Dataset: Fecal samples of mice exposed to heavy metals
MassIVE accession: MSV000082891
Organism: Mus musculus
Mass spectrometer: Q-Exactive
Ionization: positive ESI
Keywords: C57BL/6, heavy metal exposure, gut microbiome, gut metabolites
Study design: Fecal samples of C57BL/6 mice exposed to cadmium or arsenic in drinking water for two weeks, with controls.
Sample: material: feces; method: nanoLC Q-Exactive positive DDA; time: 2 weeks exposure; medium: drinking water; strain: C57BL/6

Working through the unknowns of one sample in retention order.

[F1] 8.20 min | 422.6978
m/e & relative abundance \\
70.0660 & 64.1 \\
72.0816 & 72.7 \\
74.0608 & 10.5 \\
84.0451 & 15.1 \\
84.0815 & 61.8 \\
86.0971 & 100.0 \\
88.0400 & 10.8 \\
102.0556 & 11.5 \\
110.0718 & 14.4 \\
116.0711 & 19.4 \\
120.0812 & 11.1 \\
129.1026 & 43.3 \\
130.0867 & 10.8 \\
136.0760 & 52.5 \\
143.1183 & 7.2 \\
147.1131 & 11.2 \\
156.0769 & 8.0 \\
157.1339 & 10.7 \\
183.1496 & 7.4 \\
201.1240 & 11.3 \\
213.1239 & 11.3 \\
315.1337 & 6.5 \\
Small ions: 156.0769 C6H10N3O2+, 147.1131 C6H15N2O2+, 120.0812 C8H10N+, 116.0711 C5H10NO2+, 110.0718 C5H8N3+, 102.0556 C4H8NO2+, 88.0400 C3H6NO2+, 86.0971 C5H12N+, 84.0815 C5H10N+, 84.0451 C4H6NO+, 74.0608 C3H8NO+, 72.0816 C4H10N+, 70.0660 C4H8N+. Often a marker: 86.0971 (leucine or isoleucine immonium), 84.0815 (lysine or pipecolate immonium), 84.0451 (glutamate or glutamine fragment); isomers are possible. No confident formula. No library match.

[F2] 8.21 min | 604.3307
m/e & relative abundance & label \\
157.0972 & 20.3 & C7H13N2O2+ \\
187.1077 & 29.7 & C8H15N2O3+ \\
214.0823 & 21.1 & C8H12N3O4+ \\
217.1546 & 21.9 &  \\
226.1185 & 45.1 &  \\
244.1292 & 21.7 &  \\
271.1037 & 36.5 &  \\
283.1402 & 21.0 &  \\
313.1506 & 33.3 &  \\
325.1505 & 22.3 &  \\
325.1877 & 22.5 &  \\
335.1349 & 36.5 & C14H23O9+ \\
342.1771 & 47.5 &  \\
352.1614 & 56.0 &  \\
360.1877 & 20.6 &  \\
370.1718 & 100.0 & C14H28NO10+ \\
388.1825 & 37.7 &  \\
424.2189 & 24.6 &  \\
441.2456 & 32.0 &  \\
451.2303 & 42.9 & C19H35N2O10+ loss of C6H11N5 \\
459.2565 & 25.0 & C19H35N6O7+ loss of C6H11NO3 \\
469.2408 & 43.1 & C20H33N6O7+ loss of C5H13NO3 \\
Best ion formula, uncertain: C25H46N7O10+. Another ion of the same compound would help confirm this. Confidence 0.61.

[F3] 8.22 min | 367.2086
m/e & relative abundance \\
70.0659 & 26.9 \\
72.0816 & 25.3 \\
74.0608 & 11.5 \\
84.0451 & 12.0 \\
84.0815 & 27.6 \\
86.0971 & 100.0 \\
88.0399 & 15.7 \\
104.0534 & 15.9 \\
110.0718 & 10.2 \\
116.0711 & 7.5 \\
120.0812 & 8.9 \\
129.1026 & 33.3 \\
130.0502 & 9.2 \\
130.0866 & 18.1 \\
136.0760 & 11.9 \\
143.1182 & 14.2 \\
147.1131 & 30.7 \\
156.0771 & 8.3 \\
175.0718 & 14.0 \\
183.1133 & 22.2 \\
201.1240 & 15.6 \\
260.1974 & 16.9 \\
Small ions: 156.0771 C6H10N3O2+, 147.1131 C6H15N2O2+, 130.0502 C5H8NO3+, 120.0812 C8H10N+, 116.0711 C5H10NO2+, 110.0718 C5H8N3+, 88.0399 C3H6NO2+, 86.0971 C5H12N+, 84.0815 C5H10N+, 84.0451 C4H6NO+, 74.0608 C3H8NO+, 72.0816 C4H10N+, 70.0659 C4H8N+. Often a marker: 86.0971 (leucine or isoleucine immonium), 84.0815 (lysine or pipecolate immonium), 70.0659 (proline immonium); isomers are possible. Ranked ion formulas (unconfirmed): C15H31N2O8+ 0.11. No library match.

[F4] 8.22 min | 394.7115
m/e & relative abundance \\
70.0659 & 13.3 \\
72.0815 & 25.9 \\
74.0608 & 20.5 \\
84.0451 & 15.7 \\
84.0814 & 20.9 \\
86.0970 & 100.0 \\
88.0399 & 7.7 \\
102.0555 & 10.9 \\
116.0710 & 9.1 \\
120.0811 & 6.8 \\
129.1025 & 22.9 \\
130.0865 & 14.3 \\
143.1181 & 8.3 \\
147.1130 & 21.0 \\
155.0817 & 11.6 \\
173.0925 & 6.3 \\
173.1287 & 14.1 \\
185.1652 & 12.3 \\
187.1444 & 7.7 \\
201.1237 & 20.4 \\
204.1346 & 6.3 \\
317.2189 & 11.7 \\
Small ions: 173.0925 C7H13N2O3+, 147.1130 C6H15N2O2+, 120.0811 C8H10N+, 116.0710 C5H10NO2+, 102.0555 C4H8NO2+, 88.0399 C3H6NO2+, 86.0970 C5H12N+, 84.0814 C5H10N+, 84.0451 C4H6NO+, 74.0608 C3H8NO+, 72.0815 C4H10N+, 70.0659 C4H8N+. Often a marker: 86.0970 (leucine or isoleucine immonium), 84.0814 (lysine or pipecolate immonium), 84.0451 (glutamate or glutamine fragment); isomers are possible. No confident formula. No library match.

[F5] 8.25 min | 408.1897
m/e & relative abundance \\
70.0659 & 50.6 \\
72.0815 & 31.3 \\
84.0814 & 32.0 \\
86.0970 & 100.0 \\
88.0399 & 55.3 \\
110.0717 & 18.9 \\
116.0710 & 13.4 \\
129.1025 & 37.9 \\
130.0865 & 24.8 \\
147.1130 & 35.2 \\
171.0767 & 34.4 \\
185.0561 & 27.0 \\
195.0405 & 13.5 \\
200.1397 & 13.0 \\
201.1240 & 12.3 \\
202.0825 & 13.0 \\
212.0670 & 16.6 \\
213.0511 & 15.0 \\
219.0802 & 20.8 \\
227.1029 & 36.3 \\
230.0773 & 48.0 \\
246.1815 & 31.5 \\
Small ions: 171.0767 C7H11N2O3+, 147.1130 C6H15N2O2+, 116.0710 C5H10NO2+, 110.0717 C5H8N3+, 88.0399 C3H6NO2+, 86.0970 C5H12N+, 84.0814 C5H10N+, 72.0815 C4H10N+, 70.0659 C4H8N+. Often a marker: 110.0717 (histidine immonium), 86.0970 (leucine or isoleucine immonium), 84.0814 (lysine or pipecolate immonium); isomers are possible. No confident formula. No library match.

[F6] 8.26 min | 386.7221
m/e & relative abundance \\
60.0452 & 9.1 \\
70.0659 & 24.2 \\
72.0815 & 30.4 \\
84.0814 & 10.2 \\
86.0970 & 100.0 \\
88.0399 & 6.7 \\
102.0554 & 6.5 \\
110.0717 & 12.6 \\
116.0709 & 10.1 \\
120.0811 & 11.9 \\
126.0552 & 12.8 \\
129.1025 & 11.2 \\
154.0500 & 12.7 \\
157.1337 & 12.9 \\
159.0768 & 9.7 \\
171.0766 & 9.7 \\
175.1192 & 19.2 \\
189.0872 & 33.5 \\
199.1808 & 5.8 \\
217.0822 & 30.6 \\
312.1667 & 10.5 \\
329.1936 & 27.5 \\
Small ions: 171.0766 C7H11N2O3+, 159.0768 C6H11N2O3+, 120.0811 C8H10N+, 116.0709 C5H10NO2+, 110.0717 C5H8N3+, 102.0554 C4H8NO2+, 88.0399 C3H6NO2+, 86.0970 C5H12N+, 84.0814 C5H10N+, 72.0815 C4H10N+, 70.0659 C4H8N+, 60.0452 C2H6NO+. Often a marker: 86.0970 (leucine or isoleucine immonium), 70.0659 (proline immonium); isomers are possible. No confident formula. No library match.

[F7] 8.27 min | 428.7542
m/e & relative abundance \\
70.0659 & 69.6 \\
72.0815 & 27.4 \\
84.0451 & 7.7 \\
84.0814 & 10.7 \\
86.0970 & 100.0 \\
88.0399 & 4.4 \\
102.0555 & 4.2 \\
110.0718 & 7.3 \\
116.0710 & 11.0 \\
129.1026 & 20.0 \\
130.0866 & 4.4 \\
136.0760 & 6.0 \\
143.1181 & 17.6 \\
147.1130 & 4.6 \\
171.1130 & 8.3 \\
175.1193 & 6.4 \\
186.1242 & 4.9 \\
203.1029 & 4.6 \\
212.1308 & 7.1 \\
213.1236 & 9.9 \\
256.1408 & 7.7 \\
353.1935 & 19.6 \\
Small ions: 116.0710 C5H10NO2+, 110.0718 C5H8N3+, 86.0970 C5H12N+, 84.0814 C5H10N+, 84.0451 C4H6NO+, 72.0815 C4H10N+, 70.0659 C4H8N+. Often a marker: 86.0970 (leucine or isoleucine immonium), 70.0659 (proline immonium); isomers are possible. No confident formula. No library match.

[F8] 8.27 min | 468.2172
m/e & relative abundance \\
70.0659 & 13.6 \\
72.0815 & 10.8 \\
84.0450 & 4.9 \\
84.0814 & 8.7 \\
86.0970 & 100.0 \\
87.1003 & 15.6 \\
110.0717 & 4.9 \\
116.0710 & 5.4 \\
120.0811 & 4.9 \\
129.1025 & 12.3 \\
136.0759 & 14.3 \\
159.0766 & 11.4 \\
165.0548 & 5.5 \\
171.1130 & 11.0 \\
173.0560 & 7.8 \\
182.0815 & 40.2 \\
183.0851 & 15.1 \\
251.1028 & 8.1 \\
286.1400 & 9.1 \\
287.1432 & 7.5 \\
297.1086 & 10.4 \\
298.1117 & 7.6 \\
Likely formula C21H30N4O8 ([M+H]+, ion C21H31N4O8+). Likely class: Polypeptides. What was isolated is the M+1 isotope of that ion. Confidence 0.91.

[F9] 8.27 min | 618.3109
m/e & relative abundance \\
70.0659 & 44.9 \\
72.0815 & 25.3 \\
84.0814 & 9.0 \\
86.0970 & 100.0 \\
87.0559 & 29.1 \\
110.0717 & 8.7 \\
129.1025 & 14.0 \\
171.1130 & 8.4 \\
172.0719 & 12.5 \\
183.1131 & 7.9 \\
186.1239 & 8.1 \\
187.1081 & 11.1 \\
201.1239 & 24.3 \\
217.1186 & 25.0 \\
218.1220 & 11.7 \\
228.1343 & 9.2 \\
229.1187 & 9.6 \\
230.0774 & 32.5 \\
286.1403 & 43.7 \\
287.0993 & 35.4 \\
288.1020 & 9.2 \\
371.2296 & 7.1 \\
Small ions: 172.0719 C6H10N3O3+, 110.0717 C5H8N3+, 87.0559 C3H7N2O+, 86.0970 C5H12N+, 84.0814 C5H10N+, 72.0815 C4H10N+, 70.0659 C4H8N+. Often a marker: 86.0970 (leucine or isoleucine immonium), 70.0659 (proline immonium); isomers are possible. No confident formula. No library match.

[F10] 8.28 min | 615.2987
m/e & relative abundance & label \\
86.0970 & 19.3 & C5H12N+ \\
101.0714 & 11.6 & C4H9N2O+ \\
102.0554 & 11.2 & C4H8NO2+ \\
129.0661 & 13.2 & C5H9N2O2+ \\
132.1022 & 12.0 & C6H14NO2+ \\
199.1080 & 63.3 & C9H15N2O3+ \\
212.1033 & 10.7 & C9H14N3O3+ \\
217.1185 & 39.7 & C9H17N2O4+ \\
227.1027 & 100.0 & C10H15N2O4+ \\
240.0980 & 56.1 & C10H14N3O4+ \\
241.0819 & 20.4 &  \\
242.1500 & 25.4 &  \\
243.1338 & 30.4 &  \\
258.1088 & 23.1 & C10H16N3O5+ \\
260.1606 & 11.9 & C11H22N3O4+ \\
287.0990 & 31.8 &  \\
354.1667 & 14.6 & C16H24N3O6+ \\
356.1454 & 59.5 &  \\
369.1404 & 15.1 &  \\
373.1721 & 16.8 &  \\
484.2045 & 25.7 & C20H30N5O9+ loss of C6H13NO2 \\
615.3021 & 18.7 & precursor \\
Best ion formula, uncertain: C26H43N6O11+. Confidence 0.61.
Ranked candidates for C26H42N6O11 [M+H]+: CCC(C)C(NC(=O)C(C)NC(=O)CNC(=O)C(CCC(=O)O)NC(=O)C(CCC(=O)O)NC(=O)C1CCCN1)C(=O)O (0.06); CCC(C)C(NC(=O)C(CCC(=O)O)NC(=O)C1CCCN1)C(=O)NC(CCC(N)=O)C(=O)NC(CCC(=O)O)C(=O)O (in silico) (0.04); something else (0.90)

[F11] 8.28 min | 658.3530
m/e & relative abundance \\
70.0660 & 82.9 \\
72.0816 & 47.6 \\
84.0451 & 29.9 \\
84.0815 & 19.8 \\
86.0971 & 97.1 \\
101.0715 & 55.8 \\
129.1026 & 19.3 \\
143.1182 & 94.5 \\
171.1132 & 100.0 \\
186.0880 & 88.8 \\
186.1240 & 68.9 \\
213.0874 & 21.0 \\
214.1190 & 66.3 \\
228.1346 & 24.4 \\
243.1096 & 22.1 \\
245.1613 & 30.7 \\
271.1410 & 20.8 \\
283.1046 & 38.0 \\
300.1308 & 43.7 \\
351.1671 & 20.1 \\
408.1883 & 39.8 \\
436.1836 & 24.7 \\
Small ions: 101.0715 C4H9N2O+, 86.0971 C5H12N+, 84.0815 C5H10N+, 84.0451 C4H6NO+, 72.0816 C4H10N+, 70.0660 C4H8N+. Often a marker: 86.0971 (leucine or isoleucine immonium), 84.0815 (lysine or pipecolate immonium), 84.0451 (glutamate or glutamine fragment); isomers are possible. No confident formula. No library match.

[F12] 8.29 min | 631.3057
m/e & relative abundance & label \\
70.0659 & 18.8 & C4H8N+ \\
86.0971 & 14.2 & C5H12N+ \\
87.0559 & 12.9 & C3H7N2O+ \\
132.1022 & 9.3 & C6H14NO2+ \\
143.0817 & 16.7 & C6H11N2O2+ \\
155.0817 & 8.6 & C7H11N2O2+ \\
173.0560 & 9.1 & C6H9N2O4+ \\
200.1033 & 19.3 & C8H14N3O3+ \\
203.1395 & 9.7 & C9H19N2O3+ \\
230.0773 & 100.0 & C8H12N3O5+ \\
244.0931 & 21.5 & C9H14N3O5+ \\
245.1136 & 9.2 & C10H17N2O5+ \\
270.0726 & 15.9 & C10H12N3O6+ \\
287.0991 & 69.4 &  \\
295.1043 & 8.5 &  \\
312.1303 & 8.6 &  \\
313.1147 & 21.9 &  \\
341.1096 & 23.3 &  \\
358.1361 & 25.5 &  \\
367.1251 & 11.0 &  \\
384.1519 & 15.1 &  \\
412.1466 & 11.2 &  \\
Likely formula C25H42N8O11 ([M+H]+, ion C25H43N8O11+). Confidence 0.77.

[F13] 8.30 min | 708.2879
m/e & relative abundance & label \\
70.0660 & 4.0 & C4H8N+ \\
72.0816 & 17.5 & C4H10N+ \\
88.0399 & 6.8 & C3H6NO2+ \\
102.0555 & 6.1 & C4H8NO2+ \\
104.0534 & 10.8 & C4H10NS+ \\
120.0659 & 10.2 & C4H10NO3+ \\
185.0562 & 5.7 & C7H9N2O4+ \\
202.0826 & 7.8 & C7H12N3O4+ \\
212.0671 & 9.4 & C8H10N3O4+ \\
213.0511 & 7.8 & C8H9N2O5+ \\
229.1186 & 10.9 & C10H17N2O4+ \\
230.0773 & 100.0 &  \\
233.0958 & 9.9 &  \\
251.1063 & 4.6 &  \\
266.1141 & 5.4 & C12H16N3O4+ \\
284.1246 & 12.6 & C12H18N3O5+ \\
301.1512 & 7.0 &  \\
329.1462 & 19.4 &  \\
344.1278 & 7.9 &  \\
Best ion formula, uncertain: C27H46N7O13S+. Confidence 0.58.
Ranked candidates for C27H45N7O13S [M+H]+: CSCCC(NC(=O)C(NC(=O)C(NC(=O)C(CC(N)=O)NC(=O)C(N)CC(=O)O)C(C)O)C(C)C)C(=O)NC(CCC(=O)O)C(=O)O (in silico) (0.11); something else (0.89)

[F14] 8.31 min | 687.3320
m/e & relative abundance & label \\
185.1286 & 7.9 & C9H17N2O2+ \\
197.1287 & 12.6 & C10H17N2O2+ \\
217.1184 & 100.0 & C9H17N2O4+ \\
229.1186 & 8.9 & C10H17N2O4+ \\
230.0772 & 17.3 & C8H12N3O5+ \\
243.1091 & 17.7 &  \\
287.0989 & 20.8 &  \\
311.1710 & 11.9 & C13H27O8+ \\
312.1304 & 8.6 &  \\
313.1143 & 7.8 &  \\
323.0989 & 10.2 &  \\
337.1510 & 8.0 &  \\
340.1252 & 18.7 &  \\
341.1090 & 11.8 &  \\
355.1612 & 30.4 &  \\
358.1356 & 61.3 &  \\
383.1561 & 19.9 &  \\
408.1880 & 14.9 &  \\
426.1986 & 66.8 &  \\
443.2254 & 30.4 &  \\
454.1935 & 10.7 &  \\
471.2203 & 12.3 &  \\
Likely formula C28H46N8O12 ([M+H]+, ion C28H47N8O12+). Likely class: Polypeptides. A better scan would help confirm this. Confidence 0.81.

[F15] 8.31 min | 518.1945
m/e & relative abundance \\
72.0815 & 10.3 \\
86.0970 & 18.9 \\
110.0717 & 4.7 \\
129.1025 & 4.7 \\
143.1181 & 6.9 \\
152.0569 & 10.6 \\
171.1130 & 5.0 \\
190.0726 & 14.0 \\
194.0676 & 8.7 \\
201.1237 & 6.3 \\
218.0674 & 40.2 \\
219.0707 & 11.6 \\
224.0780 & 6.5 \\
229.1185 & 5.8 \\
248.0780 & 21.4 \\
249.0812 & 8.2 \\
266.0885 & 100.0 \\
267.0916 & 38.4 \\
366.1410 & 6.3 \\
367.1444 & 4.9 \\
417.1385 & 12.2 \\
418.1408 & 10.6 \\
Small ions: 86.0970 C5H12N+, 72.0815 C4H10N+. Often a marker: 86.0970 (leucine or isoleucine immonium); isomers are possible. No confident formula. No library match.

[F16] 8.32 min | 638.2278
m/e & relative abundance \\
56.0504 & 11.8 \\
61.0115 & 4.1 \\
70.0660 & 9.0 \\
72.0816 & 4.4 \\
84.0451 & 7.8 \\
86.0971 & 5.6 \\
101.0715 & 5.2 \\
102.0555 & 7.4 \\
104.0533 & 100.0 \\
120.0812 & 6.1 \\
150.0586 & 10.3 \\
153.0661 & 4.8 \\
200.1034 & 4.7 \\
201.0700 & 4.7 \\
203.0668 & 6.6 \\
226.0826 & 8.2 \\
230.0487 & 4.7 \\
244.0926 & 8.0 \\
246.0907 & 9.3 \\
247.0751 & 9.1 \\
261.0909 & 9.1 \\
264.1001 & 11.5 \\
Small ions: 120.0812 C8H10N+, 102.0555 C4H8NO2+, 101.0715 C4H9N2O+, 86.0971 C5H12N+, 84.0451 C4H6NO+, 70.0660 C4H8N+, 56.0504 C3H6N+. No confident formula. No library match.

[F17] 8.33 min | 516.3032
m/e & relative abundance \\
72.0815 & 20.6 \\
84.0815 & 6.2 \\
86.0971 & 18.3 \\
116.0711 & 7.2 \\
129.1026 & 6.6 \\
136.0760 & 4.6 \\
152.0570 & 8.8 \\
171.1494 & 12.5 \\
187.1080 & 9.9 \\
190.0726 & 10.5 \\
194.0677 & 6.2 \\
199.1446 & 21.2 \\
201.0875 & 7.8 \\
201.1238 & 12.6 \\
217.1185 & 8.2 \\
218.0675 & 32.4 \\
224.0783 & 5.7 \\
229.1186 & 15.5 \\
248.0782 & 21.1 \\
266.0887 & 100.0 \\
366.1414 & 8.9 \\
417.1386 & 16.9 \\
Small ions: 116.0711 C5H10NO2+, 86.0971 C5H12N+, 84.0815 C5H10N+, 72.0815 C4H10N+. Often a marker: 86.0971 (leucine or isoleucine immonium); isomers are possible. No confident formula. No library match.

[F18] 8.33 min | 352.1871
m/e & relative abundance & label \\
69.0707 & 4.1 & C5H9+ \\
70.0659 & 6.1 & C4H8N+ \\
72.0815 & 8.1 & C4H10N+ \\
86.0970 & 100.0 & C5H12N+ \\
120.0811 & 4.7 & C8H10N+ \\
129.1026 & 4.1 & C6H13N2O+ \\
136.0759 & 11.3 & C8H10NO+ \\
143.1181 & 7.0 & C7H15N2O+ \\
165.0549 & 7.0 & C9H9O3+ loss of C8H17N3O2 \\
171.1130 & 10.9 & C8H15N2O2+ loss of C9H11NO3 \\
182.0814 & 19.2 & C9H12NO3+ loss of C8H14N2O2 \\
193.0976 & 6.4 & C10H13N2O2+ loss of C7H13NO3 \\
239.1028 & 17.6 & C11H15N2O4+ loss of C6H11NO \\
[M+H]+ of C17H25N3O5; a weak lead is Gly-Ile-Tyr, CCC(C)C(NC(=O)CN)C(=O)NC(Cc1ccc(O)cc1)C(=O)O or something close to it. Confidence 0.51.
Ranked candidates for C17H25N3O5 [M+H]+: Gly-Leu-Tyr, CC(C)CC(NC(=O)CN)C(=O)NC(Cc1ccc(O)cc1)C(=O)O (0.07); Gly-Ile-Tyr, CCC(C)C(NC(=O)CN)C(=O)NC(Cc1ccc(O)cc1)C(=O)O (0.06); Ile-Gly-Tyr, CCC(C)C(N)C(=O)NCC(=O)NC(Cc1ccc(O)cc1)C(=O)O (0.06); Leu-Gly-Tyr, CC(C)CC(N)C(=O)NCC(=O)NC(Cc1ccc(O)cc1)C(=O)O (0.05); something else (0.76)

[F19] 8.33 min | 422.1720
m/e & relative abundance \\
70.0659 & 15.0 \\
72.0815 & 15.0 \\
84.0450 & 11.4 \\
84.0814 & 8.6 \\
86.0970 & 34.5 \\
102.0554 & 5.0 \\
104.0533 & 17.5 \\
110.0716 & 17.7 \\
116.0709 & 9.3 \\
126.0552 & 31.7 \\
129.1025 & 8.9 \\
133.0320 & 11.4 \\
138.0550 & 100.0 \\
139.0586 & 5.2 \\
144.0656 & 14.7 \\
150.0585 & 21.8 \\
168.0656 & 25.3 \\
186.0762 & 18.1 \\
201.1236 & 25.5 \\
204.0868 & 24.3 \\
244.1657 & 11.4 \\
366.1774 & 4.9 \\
Small ions: 144.0656 C6H10NO3+, 116.0709 C5H10NO2+, 110.0716 C5H8N3+, 102.0554 C4H8NO2+, 86.0970 C5H12N+, 84.0814 C5H10N+, 84.0450 C4H6NO+, 72.0815 C4H10N+, 70.0659 C4H8N+. Often a marker: 110.0716 (histidine immonium), 86.0970 (leucine or isoleucine immonium), 70.0659 (proline immonium); isomers are possible. No confident formula. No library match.

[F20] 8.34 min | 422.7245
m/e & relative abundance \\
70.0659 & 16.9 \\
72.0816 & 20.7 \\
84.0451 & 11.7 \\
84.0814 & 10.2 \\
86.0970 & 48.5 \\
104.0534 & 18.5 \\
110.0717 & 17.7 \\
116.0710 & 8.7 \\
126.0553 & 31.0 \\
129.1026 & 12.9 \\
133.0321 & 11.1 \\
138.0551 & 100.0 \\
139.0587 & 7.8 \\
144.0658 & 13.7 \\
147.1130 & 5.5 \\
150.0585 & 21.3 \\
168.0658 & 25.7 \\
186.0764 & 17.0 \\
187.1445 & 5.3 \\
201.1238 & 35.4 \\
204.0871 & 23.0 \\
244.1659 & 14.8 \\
Small ions: 147.1130 C6H15N2O2+, 144.0658 C6H10NO3+, 116.0710 C5H10NO2+, 110.0717 C5H8N3+, 86.0970 C5H12N+, 84.0814 C5H10N+, 84.0451 C4H6NO+, 72.0816 C4H10N+, 70.0659 C4H8N+. Often a marker: 110.0717 (histidine immonium), 86.0970 (leucine or isoleucine immonium), 70.0659 (proline immonium); isomers are possible. No confident formula. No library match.

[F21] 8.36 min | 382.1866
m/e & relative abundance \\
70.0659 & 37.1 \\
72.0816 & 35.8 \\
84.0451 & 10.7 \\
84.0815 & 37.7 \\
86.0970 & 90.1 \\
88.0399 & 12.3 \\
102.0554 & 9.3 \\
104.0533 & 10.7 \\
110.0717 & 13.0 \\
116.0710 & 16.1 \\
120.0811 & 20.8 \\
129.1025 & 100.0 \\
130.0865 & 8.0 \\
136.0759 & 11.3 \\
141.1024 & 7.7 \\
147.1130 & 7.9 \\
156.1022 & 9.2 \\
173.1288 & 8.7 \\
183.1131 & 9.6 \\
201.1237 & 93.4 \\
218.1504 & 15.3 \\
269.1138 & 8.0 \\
Small ions: 147.1130 C6H15N2O2+, 120.0811 C8H10N+, 116.0710 C5H10NO2+, 110.0717 C5H8N3+, 102.0554 C4H8NO2+, 88.0399 C3H6NO2+, 86.0970 C5H12N+, 84.0815 C5H10N+, 84.0451 C4H6NO+, 72.0816 C4H10N+, 70.0659 C4H8N+. Often a marker: 120.0811 (phenylalanine immonium), 86.0970 (leucine or isoleucine immonium), 84.0815 (lysine or pipecolate immonium); isomers are possible. No confident formula. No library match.

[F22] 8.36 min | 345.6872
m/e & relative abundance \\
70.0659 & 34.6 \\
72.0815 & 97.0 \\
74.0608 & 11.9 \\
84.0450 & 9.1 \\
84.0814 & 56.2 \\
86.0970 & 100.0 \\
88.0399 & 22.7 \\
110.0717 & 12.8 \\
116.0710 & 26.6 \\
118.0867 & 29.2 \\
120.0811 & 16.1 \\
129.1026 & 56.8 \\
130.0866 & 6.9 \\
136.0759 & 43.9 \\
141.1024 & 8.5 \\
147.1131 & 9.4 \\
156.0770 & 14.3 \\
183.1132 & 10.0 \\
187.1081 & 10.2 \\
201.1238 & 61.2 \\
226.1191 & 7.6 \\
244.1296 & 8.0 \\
Small ions: 120.0811 C8H10N+, 118.0867 C5H12NO2+, 116.0710 C5H10NO2+, 110.0717 C5H8N3+, 88.0399 C3H6NO2+, 86.0970 C5H12N+, 84.0814 C5H10N+, 84.0450 C4H6NO+, 74.0608 C3H8NO+, 72.0815 C4H10N+, 70.0659 C4H8N+. Often a marker: 120.0811 (phenylalanine immonium), 86.0970 (leucine or isoleucine immonium), 84.0814 (lysine or pipecolate immonium); isomers are possible. No confident formula. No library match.
